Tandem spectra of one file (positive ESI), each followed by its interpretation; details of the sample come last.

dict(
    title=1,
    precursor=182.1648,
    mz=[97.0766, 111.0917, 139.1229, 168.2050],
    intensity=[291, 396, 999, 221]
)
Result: Assigned ions: 139.1229 C8H15N2+, 111.0917 C6H11N2+, 97.0766 C5H9N2+. C10H20N3+; most likely C10H19N3 as [M+H]+. No structure assigned. Eluted at 610 s. CE 50.

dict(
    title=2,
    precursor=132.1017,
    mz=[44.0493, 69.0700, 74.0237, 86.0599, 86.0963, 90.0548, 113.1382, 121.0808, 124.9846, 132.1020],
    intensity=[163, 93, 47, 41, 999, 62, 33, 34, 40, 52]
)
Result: Precursor loses CH2O2 to 86.0963. Likely Leucine, CC(C)CC(N)C(=O)O or a close isomer (C6H13NO2, [M+H]+). Class: Carboxylic acids and derivatives. Eluted at 608 s. CE 50.
Possible structures for C6H13NO2 [M+H]+ (probability): 0.81 Leucine, CC(C)CC(N)C(=O)O; 0.19 none of these

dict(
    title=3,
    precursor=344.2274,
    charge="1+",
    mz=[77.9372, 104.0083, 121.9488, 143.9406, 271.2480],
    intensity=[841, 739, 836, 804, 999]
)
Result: Best ion formula, uncertain: C14H34NO8+. This scan alone may not settle the call. Some main peaks are unassigned, so the spectrum may be mixed. Eluted at 609 s. CE 50.

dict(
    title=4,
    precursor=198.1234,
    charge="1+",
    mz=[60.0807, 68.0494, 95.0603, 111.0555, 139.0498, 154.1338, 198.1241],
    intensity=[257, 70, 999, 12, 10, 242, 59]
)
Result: Precursor loses CO2 to 154.1338. Likely Hercynine, C[N+](C)(C)C(Cc1cnc[nH]1)C(=O)[O-] (C9H15N3O2, [M+H]+). Class: Carboxylic acids and derivatives. Eluted at 607 s. CE 50.
Possible structures for C9H15N3O2 [M+H]+ (probability): 0.71 Hercynine, C[N+](C)(C)C(Cc1cnc[nH]1)C(=O)[O-]; 0.29 none of these

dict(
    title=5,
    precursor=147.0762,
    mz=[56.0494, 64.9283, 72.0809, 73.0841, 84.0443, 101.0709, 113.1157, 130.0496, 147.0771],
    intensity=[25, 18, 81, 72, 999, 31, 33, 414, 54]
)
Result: Precursor loses NH3 to 130.0496. Main product ions: 130.0496 C5H8NO3+, 84.0443 C4H6NO+, 72.0809 C4H10N+. Likely Glutamine, NC(=O)CCC(N)C(=O)O (C5H10N2O3, [M+H]+). Class: Carboxylic acids and derivatives. Eluted at 609 s. CE 50.
Possible structures for C5H10N2O3 [M+H]+ (probability): 0.90 Glutamine, NC(=O)CCC(N)C(=O)O; 0.10 none of these

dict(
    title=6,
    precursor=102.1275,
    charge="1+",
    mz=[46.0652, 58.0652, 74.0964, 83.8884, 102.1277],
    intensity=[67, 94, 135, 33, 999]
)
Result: Precursor loses C2H4 to 74.0964, C4H8 to 46.0652. Likely Triethylamine, CCN(CC)CC (C6H15N, [M+H]+). Class: Organonitrogen compounds. Eluted at 607 s. CE 50.
Possible structures for C6H15N [M+H]+ (probability): 0.71 Triethylamine, CCN(CC)CC; 0.29 none of these

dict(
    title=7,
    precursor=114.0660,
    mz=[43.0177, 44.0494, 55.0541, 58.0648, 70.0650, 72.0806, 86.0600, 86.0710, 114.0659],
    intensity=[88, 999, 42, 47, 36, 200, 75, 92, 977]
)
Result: Fragments: 86.0710 C3H8N3+, 58.0648 C3H8N+, 44.0494 C2H6N+, 43.0177 C2H3O+. Likely Creatinine, CN1CC(=O)NC1=N (C4H7N3O, [M+H]+). Class: Carboxylic acids and derivatives. Eluted at 607 s. CE 50.
Possible structures for C4H7N3O [M+H]+ (probability): 0.87 Creatinine, CN1CC(=O)NC1=N; 0.13 none of these

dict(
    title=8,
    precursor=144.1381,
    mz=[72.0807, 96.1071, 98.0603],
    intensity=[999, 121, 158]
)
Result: C8H18NO+; most likely C8H17NO as [M+H]+. No structure assigned. The spectrum may be mixed. Eluted at 608 s. CE 50.

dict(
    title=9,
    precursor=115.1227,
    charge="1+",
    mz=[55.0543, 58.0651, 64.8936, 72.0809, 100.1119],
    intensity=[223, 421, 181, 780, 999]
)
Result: Assigned ions: 72.0809 C4H10N+, 58.0651 C3H8N+, 55.0543 C4H7+. Composition C6H15N2+; not identified further. Eluted at 610 s. CE 50.

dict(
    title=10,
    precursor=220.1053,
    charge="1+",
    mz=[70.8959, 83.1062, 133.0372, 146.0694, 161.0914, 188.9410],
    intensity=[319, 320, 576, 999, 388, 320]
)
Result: C9H15N3NaO2+; most likely C9H15N3O2 as [M+Na]+. No structure assigned. This scan alone may not settle the call. Eluted at 608 s. CE 50.

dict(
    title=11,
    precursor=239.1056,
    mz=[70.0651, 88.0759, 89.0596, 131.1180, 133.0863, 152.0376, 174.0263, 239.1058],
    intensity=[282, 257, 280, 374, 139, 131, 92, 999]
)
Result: Likely 4-(2-Hydroxyethyl)-1-piperazineethanesulfonic acid, O=S(=O)(O)CCN1CCN(CCO)CC1 (C8H18N2O4S, [M+H]+). Class: Diazinanes. Eluted at 610 s. CE 50.
Possible structures for C8H18N2O4S [M+H]+ (probability): 0.85 4-(2-Hydroxyethyl)-1-piperazineethanesulfonic acid, O=S(=O)(O)CCN1CCN(CCO)CC1; 0.15 none of these

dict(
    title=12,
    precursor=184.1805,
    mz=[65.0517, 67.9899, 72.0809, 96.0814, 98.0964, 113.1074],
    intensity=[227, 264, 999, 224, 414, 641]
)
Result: C10H22N3+; most likely C10H21N3 as [M+H]+. No structure assigned. Eluted at 608 s. CE 50.
Possible structures for C10H21N3 [M+H]+ (probability): 0.18 N'-(3,4,5,6-tetrahydro-2H-azepin-7-yl)butane-1,4-diamine, NCCCCNC1=NCCCCC1; 0.82 none of these

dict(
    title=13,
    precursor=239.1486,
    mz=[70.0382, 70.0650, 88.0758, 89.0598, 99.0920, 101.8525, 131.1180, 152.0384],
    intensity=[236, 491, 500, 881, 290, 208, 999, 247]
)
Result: Low-mass fragments fit 131.1180 C6H15N2O+, 89.0598 C4H9O2+, 88.0758 C4H10NO+. Possible markers: 89.0598 (polyethylene glycol unit). The spectrum may be mixed. Eluted at 608 s. CE 50.

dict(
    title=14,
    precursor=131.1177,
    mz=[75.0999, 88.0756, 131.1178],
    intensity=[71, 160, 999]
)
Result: Composition C6H15N2O+; not identified further. This scan alone may not settle the call. Eluted at 611 s. CE 50.

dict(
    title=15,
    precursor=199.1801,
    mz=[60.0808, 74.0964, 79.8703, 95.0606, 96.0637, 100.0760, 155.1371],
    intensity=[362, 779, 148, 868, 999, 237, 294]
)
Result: Best ion formula, uncertain: C11H23N2O+. The spectrum may be mixed. Eluted at 607 s. CE 50.

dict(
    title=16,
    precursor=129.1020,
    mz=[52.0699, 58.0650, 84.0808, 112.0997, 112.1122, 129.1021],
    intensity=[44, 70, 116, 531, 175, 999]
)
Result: Precursor loses CH3NO to 84.0808. C6H13N2O+; most likely C6H12N2O as [M+H]+. No structure assigned. Eluted at 609 s. CE 50.
Possible structures for C6H12N2O [M+H]+ (probability): 0.35 NC1CCCCNC1=O; 0.04 3,5,5-trimethyl-1-oxido-4H-imidazol-1-ium, CN1C=[N+]([O-])C(C)(C)C1; 0.03 4-hydroxy-1,5-dimethyl-2,3-dihydropyrazine, CC1=CN(C)CCN1O; 0.58 none of these

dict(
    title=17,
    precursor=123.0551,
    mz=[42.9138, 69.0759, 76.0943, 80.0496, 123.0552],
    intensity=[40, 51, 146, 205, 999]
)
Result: Precursor loses HNCO to 80.0496. C6H7N2O+; most likely C6H6N2O as [M+H]+. No structure assigned. Eluted at 609 s. CE 50.

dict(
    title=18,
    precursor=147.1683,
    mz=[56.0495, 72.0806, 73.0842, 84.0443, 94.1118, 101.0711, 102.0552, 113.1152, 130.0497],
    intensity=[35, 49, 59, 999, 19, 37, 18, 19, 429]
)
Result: Composition C7H20N3+; not identified further. The selected precursor is its M+1 isotope peak. The spectrum may be mixed. Eluted at 608 s. CE 50.

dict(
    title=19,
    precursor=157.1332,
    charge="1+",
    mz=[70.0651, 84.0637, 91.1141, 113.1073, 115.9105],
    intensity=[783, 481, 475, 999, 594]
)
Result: Peaks explained: 113.1073 C6H13N2+, 70.0651 C4H8N+. C8H17N2O+; most likely C8H16N2O as [M+H]+. No structure assigned. Eluted at 610 s. CE 50.

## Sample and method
Source: Homo sapiens (uninfected)
Acquired on: Thermo Orbitrap Exploris 240
Sample metadata: time: 8 h; health: uninfected; treatment: vehicle (DMSO); material: red blood cells; chromatography: HILIC; Atlantis Premier BEH Z-HILIC (100 x 2.1mm, 1.7um)
Data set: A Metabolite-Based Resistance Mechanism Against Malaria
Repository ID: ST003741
